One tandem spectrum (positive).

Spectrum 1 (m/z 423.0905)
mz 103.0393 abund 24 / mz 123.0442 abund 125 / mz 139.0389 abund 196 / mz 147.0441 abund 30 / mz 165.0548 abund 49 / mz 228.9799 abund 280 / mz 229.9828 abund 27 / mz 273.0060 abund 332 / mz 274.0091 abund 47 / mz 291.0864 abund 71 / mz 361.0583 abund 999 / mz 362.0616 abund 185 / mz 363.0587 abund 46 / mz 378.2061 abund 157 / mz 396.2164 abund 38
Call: Low-mass fragments fit 139.0389 C7H7O3+, 123.0442 C7H7O2+. Formula: undetermined. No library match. Eluted at 120 s.

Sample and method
Listed for the study as a whole: Homo sapiens, environmental samples
MS platform: Orbitrap (Q-Exactive)
Preparation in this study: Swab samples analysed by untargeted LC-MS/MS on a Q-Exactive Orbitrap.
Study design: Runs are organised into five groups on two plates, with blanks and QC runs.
Sample: material: swab
MassIVE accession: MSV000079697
